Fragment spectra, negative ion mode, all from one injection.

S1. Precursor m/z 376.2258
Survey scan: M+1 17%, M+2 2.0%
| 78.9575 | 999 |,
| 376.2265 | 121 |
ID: Tentative composition C18H35NO5P-. This scan alone may not settle the call. Much of the strong signal is not assigned to this ion. Observed at 2.0 min. Collision energy 32.5.

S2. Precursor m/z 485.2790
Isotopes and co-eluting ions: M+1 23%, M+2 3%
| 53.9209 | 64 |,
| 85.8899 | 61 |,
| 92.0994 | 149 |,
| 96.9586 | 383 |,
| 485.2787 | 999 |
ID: Tentative composition C22H45O9S-. Observed at 2.0 min. Collision energy 32.5.

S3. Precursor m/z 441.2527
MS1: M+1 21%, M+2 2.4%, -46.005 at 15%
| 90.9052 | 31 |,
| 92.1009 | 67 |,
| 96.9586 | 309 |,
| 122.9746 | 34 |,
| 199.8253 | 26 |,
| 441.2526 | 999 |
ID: Tentative composition C20H41O8S-. This scan alone may not settle the call. Observed at 2.0 min. Collision energy 32.5.

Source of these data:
Sample origin: Homo sapiens
Mass spectrometer: Thermo Q Exactive Orbitrap
Study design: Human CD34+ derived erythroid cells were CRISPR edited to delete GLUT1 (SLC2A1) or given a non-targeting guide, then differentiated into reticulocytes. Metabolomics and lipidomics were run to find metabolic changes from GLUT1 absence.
Sample metadata: method: lipidomics, negative mode; material: cultured CD34+-derived reticulocytes; extract: MeOH:MeCN:H2O (5:3:2)
Title: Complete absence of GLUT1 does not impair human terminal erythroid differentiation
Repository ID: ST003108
